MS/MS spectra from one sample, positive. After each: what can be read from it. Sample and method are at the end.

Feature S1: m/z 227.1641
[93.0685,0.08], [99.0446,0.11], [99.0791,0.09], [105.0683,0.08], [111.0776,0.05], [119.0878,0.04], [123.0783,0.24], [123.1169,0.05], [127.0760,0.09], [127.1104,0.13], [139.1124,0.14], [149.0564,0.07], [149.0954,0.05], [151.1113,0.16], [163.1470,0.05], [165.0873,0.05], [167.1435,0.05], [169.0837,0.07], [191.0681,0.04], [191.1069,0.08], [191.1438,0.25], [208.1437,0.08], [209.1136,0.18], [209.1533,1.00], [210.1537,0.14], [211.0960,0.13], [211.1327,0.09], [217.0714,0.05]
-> Fragment formulas: 209.1533 C13H21O2+, 191.1438 C13H19O+, 151.1113 C10H15O+, 139.1124 C9H15O+. Likely formula C13H22O3 ([M+H]+, ion C13H23O3+). Retention time: 2.8 min.

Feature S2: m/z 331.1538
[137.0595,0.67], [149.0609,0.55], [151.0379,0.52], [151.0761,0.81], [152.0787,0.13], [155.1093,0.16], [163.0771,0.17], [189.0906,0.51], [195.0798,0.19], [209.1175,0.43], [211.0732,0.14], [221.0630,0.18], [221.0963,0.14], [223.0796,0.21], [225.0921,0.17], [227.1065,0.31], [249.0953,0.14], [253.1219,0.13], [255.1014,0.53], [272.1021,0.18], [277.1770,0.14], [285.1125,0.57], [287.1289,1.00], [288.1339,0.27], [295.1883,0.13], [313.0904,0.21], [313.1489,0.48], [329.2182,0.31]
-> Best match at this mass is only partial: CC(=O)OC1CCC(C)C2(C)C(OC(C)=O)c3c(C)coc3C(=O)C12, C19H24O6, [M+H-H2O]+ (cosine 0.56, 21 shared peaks). Candidate ion formulas, none certain: C19H23O5+ 0.85. Assuming C19H23O5+: fragments: 287.1289 C17H19O4+, 151.0761 C9H11O2+. Mass differences fit C2H6O to 285.1125. Retention time: 3.0 min.

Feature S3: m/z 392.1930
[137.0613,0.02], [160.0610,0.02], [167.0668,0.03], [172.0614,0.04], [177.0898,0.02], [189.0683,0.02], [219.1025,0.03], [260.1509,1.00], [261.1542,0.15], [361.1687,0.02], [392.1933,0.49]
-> Reads as magnesium adduct ion (MgC16H33N2O5Cl+). Retention time: 3.0 min.

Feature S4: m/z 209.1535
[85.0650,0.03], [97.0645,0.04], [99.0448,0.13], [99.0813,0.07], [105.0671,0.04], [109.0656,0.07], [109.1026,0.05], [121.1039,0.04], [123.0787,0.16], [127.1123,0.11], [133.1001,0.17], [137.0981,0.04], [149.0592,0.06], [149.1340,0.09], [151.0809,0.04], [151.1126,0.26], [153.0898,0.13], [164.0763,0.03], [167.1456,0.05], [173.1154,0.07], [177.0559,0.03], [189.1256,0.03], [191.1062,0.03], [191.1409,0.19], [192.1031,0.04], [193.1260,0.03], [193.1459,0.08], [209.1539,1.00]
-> Peaks explained: 151.1126 C10H15O+, 133.1001 C10H13+. Ion formula C13H21O2+; adduct and structure open. Retention time: 3.1 min.

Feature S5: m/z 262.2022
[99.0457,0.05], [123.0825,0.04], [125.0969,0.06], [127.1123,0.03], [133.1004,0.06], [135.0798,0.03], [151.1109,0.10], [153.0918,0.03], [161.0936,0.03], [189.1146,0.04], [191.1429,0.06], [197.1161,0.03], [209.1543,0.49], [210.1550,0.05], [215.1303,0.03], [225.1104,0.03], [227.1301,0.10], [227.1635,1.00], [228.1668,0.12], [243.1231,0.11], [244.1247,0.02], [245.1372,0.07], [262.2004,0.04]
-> Peaks explained: 227.1635 C13H23O3+, 209.1543 C13H21O2+. Likely formula C13H24O4 ([M+NH4]+, ion C13H28NO4+). Retention time: 3.1 min.

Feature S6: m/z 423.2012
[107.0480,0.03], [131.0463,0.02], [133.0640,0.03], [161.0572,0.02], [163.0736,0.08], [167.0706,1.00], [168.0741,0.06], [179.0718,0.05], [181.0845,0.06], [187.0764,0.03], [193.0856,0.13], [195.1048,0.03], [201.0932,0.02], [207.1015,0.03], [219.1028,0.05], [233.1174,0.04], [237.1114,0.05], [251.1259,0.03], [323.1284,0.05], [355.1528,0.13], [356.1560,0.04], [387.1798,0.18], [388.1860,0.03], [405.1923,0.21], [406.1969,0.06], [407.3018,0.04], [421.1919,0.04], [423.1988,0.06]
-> Fragment formulas: 405.1923 C22H29O7+, 387.1798 C22H27O6+, 167.0706 C9H11O3+. Tentatively 5,5'-Dimethoxysecoisolariciresinol, COc1cc(CC(CO)C(CO)Cc2cc(OC)c(O)c(OC)c2)cc(OC)c1O (C22H30O8, [M+H]+). Retention time: 3.2 min.
Structure candidates for C22H30O8 [M+H]+, most likely first: 5,5'-Dimethoxysecoisolariciresinol, COc1cc(CC(CO)C(CO)Cc2cc(OC)c(O)c(OC)c2)cc(OC)c1O: 57%; none of these: 43%

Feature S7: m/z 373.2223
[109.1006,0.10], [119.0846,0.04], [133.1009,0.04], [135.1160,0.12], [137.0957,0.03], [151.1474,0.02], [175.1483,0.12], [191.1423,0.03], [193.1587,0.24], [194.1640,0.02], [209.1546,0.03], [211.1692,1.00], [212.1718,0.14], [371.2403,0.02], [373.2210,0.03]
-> [M+H]+ of C19H32O7; a weak lead is CC1=C(CCC(C)OC2OC(CO)C(O)C(O)C2O)C(C)(C)CC(=O)C1 or something close to it. Retention time: 3.2 min.
Structure candidates for C19H32O7 [M+H]+, most likely first: CC1=C(CCC(C)OC2OC(CO)C(O)C(O)C2O)C(C)(C)CC(=O)C1: 56%; none of these: 44%

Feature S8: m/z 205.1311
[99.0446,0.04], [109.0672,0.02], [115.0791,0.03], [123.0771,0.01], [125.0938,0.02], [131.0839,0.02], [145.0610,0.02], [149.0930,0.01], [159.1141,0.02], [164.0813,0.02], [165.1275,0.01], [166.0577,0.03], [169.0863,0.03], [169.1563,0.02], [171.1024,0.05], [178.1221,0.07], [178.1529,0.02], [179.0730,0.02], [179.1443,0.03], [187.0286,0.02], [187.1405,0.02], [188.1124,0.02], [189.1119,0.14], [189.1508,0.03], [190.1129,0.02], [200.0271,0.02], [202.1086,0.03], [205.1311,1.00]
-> Ion formula C10H18N2NaO+; adduct and structure open. This ion alone may not settle the call. Retention time: 3.3 min.

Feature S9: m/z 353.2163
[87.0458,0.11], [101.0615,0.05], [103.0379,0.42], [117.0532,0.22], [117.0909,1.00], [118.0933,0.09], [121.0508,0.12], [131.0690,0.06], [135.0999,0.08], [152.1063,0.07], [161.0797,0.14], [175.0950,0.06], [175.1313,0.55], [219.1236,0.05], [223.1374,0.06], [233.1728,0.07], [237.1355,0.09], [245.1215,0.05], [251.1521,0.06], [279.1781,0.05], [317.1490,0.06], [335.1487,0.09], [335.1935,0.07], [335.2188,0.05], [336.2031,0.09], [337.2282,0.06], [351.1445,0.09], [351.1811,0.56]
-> Best ion formula, uncertain: C16H33O8+. This ion alone may not settle the call. Retention time: 3.3 min.

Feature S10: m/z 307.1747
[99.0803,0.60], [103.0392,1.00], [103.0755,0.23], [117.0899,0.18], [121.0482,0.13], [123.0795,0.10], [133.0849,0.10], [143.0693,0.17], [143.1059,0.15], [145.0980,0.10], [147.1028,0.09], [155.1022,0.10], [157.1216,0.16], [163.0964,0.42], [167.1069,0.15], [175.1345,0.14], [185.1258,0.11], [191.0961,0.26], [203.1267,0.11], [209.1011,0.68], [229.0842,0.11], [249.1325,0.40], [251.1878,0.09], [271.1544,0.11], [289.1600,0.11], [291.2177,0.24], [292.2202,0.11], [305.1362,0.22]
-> Assigned ions: 249.1325 C11H21O6+, 209.1011 C8H17O6+, 163.0964 C7H15O4+, 103.0755 C5H11O2+, 103.0392 C4H7O3+, 99.0803 C6H11O+. Likely formula C14H26O7 ([M+H]+, ion C14H27O7+). Retention time: 3.3 min.

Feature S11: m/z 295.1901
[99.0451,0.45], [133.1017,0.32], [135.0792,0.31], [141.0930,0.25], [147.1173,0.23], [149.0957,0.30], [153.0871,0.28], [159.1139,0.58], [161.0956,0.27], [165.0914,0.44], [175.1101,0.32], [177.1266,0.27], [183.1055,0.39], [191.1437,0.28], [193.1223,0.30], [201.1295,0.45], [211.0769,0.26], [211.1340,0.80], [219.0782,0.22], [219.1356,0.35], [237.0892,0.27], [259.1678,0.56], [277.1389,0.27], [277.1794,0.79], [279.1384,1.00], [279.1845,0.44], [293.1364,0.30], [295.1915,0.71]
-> Ion formula C17H27O4+; adduct and structure open. Retention time: 3.3 min.

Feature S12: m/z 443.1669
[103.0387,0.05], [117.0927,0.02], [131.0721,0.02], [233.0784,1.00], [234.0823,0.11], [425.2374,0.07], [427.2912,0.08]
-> Best ion formula, uncertain: C22H28NaO8+. This scan alone may not settle the call. Retention time: 3.4 min.

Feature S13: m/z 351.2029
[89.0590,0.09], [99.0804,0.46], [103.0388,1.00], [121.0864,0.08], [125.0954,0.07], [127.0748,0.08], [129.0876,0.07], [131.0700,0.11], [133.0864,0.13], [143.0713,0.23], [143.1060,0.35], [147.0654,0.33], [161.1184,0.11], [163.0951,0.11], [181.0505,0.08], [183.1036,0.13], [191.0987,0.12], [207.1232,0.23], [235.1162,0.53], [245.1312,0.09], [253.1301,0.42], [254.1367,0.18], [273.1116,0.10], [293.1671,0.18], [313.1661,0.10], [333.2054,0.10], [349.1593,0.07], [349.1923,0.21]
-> Best ion formula, uncertain: C16H31O8+. This ion alone may not settle the call. Retention time: 3.5 min.

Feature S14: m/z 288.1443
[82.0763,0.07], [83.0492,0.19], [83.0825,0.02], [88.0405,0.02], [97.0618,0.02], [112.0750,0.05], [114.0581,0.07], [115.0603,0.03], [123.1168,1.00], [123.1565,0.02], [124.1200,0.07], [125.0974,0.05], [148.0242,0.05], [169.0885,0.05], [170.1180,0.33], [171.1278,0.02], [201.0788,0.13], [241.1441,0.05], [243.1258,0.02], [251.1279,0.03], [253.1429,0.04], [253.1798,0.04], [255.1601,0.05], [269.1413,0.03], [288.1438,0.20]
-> Best ion formula, uncertain: C13H22NO6+. Retention time: 3.5 min.

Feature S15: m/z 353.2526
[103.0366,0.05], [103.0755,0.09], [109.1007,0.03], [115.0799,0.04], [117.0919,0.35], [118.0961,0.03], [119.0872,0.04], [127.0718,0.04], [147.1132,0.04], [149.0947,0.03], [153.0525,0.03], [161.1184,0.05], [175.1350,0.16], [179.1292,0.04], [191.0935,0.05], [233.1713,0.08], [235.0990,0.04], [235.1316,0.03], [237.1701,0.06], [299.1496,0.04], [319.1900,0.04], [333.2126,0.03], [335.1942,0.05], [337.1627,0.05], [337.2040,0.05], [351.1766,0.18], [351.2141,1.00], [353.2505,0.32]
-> Ion formula C17H37O7+; adduct and structure open. This scan alone may not settle the call. Retention time: 3.5 min.

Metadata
Mass spectrometer: maXis
Run type: blank
Dataset: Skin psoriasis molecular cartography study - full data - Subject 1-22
Keywords: Skin, Psoriasis
